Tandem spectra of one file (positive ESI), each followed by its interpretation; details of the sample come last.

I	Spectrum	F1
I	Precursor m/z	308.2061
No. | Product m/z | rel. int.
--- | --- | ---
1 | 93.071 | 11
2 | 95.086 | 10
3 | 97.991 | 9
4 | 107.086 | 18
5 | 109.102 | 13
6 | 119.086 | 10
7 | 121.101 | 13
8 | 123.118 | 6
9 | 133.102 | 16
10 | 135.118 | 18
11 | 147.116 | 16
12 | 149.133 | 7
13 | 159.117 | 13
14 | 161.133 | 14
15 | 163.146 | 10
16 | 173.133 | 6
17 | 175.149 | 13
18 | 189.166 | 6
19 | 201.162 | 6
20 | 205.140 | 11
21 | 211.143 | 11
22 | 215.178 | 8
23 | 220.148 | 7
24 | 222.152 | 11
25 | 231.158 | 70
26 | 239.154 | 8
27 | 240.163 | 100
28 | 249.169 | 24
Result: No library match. Formula: undetermined. By mass alone: 161.133 C12H17+, 133.102 C10H13+, 107.086 C8H11+. Observed at 454 s.

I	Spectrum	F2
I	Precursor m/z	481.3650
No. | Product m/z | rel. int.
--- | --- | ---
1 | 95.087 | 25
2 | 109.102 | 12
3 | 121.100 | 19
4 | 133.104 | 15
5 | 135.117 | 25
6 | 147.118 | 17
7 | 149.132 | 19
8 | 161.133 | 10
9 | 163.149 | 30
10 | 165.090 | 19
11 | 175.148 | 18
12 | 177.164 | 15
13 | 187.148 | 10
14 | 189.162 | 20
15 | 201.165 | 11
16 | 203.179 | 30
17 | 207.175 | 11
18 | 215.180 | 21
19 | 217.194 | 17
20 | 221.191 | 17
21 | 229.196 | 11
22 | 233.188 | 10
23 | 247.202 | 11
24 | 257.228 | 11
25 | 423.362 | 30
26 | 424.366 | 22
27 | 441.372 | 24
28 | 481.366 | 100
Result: Fragment formulas: 423.362 C30H47O+, 203.179 C15H23+. Ion C30H50NaO3+, likely [M+Na]+ of C30H50O3; structure open. Confidence 0.85. Observed at 455 s.

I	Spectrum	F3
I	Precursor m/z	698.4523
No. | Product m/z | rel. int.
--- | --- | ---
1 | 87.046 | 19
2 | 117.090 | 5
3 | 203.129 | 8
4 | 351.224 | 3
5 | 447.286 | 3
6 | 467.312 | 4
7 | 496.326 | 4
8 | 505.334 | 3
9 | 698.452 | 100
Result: Reads as siloxane background ion. This scan alone may not settle the call. Confidence 0.93. Observed at 581 s.

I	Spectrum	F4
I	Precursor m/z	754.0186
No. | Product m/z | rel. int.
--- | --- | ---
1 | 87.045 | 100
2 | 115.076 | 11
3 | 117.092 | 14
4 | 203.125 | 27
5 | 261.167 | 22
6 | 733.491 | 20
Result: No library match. Formula: undetermined. By mass alone: 117.092 C6H13O2+, 115.076 C6H11O2+. Observed at 600 s.

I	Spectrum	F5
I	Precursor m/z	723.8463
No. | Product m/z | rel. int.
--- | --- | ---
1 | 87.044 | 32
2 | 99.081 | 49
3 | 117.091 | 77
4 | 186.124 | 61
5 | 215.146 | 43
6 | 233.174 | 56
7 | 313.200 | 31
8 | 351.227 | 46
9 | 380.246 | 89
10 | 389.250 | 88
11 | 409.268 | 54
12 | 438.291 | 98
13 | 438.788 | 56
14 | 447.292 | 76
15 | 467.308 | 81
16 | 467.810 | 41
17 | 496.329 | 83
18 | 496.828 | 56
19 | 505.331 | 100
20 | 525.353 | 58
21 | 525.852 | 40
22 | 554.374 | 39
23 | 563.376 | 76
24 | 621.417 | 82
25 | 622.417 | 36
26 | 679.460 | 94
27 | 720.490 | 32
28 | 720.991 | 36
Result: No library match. Formula: undetermined. By mass alone: 117.091 C6H13O2+, 99.081 C6H11O+, 87.044 C4H7O2+. Observed at 615 s.

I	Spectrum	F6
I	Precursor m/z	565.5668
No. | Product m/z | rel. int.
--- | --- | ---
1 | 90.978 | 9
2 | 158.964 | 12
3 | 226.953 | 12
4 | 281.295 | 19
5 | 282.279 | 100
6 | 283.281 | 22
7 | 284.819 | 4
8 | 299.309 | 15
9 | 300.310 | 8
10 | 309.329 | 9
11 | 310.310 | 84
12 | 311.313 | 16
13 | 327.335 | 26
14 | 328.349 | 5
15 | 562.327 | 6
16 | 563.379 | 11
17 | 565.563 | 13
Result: Likely N-[2-(hexadecanoylamino)ethyl]octadecanamide, CCCCCCCCCCCCCCCCCC(=O)NCCNC(=O)CCCCCCCCCCCCCCC or a close isomer (C36H72N2O2, [M+H]+). Class: Fatty Acyls. This scan alone may not settle the call. Confidence 0.73. Observed at 623 s.
Possible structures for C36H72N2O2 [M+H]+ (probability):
- N-[2-(hexadecanoylamino)ethyl]octadecanamide, CCCCCCCCCCCCCCCCCC(=O)NCCNC(=O)CCCCCCCCCCCCCCC, p=0.73
- other, p=0.27

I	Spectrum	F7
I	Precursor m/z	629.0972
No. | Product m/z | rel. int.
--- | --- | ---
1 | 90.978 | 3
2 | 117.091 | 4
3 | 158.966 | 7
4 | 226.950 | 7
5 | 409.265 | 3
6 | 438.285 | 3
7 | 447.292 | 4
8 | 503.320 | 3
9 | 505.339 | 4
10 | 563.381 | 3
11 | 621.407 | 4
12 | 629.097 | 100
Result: Reads as inorganic or metal-containing ion. This scan alone may not settle the call. Confidence 0.78. Observed at 656 s.

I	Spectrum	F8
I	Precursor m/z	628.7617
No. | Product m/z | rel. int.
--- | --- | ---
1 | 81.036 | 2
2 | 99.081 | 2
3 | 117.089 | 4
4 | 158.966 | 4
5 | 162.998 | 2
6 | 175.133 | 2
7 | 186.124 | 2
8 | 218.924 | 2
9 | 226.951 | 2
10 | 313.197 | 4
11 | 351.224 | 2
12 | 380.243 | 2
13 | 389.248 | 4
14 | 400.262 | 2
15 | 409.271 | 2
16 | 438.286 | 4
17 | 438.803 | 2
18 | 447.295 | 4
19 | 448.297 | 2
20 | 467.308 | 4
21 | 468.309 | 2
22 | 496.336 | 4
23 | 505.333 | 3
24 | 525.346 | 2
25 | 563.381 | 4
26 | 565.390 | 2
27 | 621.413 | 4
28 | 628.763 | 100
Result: Reads as inorganic or metal-containing ion. This scan alone may not settle the call. Confidence 0.78. Observed at 661 s.

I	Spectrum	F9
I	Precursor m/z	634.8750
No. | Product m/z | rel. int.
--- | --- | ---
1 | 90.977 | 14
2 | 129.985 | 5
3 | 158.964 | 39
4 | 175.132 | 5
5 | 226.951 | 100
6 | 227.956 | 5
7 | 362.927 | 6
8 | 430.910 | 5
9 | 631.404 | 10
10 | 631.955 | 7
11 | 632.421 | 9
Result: Reads as inorganic or metal-containing ion. Confidence 0.80. Observed at 673 s.

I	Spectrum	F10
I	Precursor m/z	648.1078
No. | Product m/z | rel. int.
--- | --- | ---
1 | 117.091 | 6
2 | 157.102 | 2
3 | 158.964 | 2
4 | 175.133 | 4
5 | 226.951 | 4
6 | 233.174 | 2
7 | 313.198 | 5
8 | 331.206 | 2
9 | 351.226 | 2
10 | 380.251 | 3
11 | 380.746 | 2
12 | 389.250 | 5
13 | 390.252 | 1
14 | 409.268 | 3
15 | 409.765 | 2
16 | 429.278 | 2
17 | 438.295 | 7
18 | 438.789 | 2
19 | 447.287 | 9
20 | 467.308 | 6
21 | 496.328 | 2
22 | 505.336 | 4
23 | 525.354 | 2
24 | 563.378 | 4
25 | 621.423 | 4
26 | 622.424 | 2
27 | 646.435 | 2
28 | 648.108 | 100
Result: Reads as inorganic or metal-containing ion. This scan alone may not settle the call. Confidence 0.73. Observed at 678 s.

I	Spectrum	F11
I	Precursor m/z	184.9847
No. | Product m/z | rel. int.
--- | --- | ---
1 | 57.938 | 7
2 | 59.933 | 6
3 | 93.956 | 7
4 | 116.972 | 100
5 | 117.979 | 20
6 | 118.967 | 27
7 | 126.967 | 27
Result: Reads as inorganic or metal-containing ion. Confidence 0.80. Observed at 680 s.

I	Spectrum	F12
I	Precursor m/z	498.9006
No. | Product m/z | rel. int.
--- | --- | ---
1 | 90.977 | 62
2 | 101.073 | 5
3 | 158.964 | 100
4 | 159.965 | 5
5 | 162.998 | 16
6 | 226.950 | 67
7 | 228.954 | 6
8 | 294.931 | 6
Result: Likely salt cluster ion: C7H3O10F6Na6+. Confidence 0.96. Observed at 684 s.

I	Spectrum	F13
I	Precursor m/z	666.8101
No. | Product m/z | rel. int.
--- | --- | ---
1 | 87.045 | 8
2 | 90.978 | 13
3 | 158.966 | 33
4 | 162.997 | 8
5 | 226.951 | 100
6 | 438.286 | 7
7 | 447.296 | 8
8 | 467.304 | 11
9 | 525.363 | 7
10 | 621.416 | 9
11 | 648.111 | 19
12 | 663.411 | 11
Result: Reads as inorganic or metal-containing ion. Confidence 0.80. Observed at 686 s.

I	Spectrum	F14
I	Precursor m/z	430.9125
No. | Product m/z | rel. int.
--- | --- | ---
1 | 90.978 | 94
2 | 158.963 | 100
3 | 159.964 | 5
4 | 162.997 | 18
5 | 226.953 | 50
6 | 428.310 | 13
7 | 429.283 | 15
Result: Likely salt cluster ion: C6H6O12Na7+. Confidence 0.84. Observed at 692 s.

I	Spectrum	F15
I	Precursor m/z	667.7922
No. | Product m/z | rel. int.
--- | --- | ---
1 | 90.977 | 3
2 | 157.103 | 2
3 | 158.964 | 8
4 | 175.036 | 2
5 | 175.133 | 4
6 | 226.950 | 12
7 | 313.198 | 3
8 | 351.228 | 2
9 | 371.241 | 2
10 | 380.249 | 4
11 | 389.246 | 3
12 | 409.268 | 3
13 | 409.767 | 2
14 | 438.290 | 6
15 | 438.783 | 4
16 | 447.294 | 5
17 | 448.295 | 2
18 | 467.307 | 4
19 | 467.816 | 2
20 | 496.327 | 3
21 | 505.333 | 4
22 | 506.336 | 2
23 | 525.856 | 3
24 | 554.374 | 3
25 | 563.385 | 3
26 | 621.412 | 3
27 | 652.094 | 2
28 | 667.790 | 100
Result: Reads as inorganic or metal-containing ion. This scan alone may not settle the call. Confidence 0.78. Observed at 692 s.

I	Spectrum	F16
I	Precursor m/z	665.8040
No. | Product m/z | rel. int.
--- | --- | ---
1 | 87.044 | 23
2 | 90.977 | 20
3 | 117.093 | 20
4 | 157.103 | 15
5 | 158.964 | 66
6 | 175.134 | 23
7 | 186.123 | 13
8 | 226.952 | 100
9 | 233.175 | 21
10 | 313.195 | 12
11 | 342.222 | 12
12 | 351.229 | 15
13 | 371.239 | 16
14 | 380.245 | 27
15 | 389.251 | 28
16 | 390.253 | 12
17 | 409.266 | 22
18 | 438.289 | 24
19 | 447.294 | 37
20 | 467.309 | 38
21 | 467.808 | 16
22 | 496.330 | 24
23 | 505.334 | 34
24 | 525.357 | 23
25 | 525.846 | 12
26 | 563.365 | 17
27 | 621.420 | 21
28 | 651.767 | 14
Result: Reads as inorganic or metal-containing ion. This scan alone may not settle the call. Confidence 0.78. Observed at 693 s.

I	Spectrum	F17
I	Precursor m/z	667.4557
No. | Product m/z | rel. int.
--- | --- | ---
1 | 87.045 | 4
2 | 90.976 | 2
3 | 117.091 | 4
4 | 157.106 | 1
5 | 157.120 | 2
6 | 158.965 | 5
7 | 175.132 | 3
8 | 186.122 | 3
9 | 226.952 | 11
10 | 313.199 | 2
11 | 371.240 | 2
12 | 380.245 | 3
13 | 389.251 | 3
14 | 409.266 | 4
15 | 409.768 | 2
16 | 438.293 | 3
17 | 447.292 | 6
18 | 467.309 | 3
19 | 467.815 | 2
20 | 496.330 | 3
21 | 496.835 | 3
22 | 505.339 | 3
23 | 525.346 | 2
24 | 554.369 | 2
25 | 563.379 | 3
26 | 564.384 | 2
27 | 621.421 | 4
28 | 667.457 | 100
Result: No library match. Formula: undetermined. By mass alone: 117.091 C6H13O2+, 87.045 C4H7O2+. Observed at 694 s.

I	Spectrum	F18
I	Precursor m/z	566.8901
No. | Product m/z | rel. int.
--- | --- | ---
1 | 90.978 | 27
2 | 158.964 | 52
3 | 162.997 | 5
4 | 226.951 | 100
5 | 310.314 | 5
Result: Reads as inorganic or metal-containing ion. Confidence 0.80. Observed at 694 s.

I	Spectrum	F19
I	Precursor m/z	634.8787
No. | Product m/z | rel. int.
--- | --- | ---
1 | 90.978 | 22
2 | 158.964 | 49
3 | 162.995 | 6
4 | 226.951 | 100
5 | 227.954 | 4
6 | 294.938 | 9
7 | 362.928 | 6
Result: Reads as inorganic or metal-containing ion. Confidence 0.80. Observed at 696 s.

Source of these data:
Source: Mus musculus
Acquired on: maXis
Preparation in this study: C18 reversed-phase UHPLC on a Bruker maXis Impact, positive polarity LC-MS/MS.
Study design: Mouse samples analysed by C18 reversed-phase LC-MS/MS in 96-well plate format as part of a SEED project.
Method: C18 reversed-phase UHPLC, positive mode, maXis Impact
Project: SEED - select analysis files
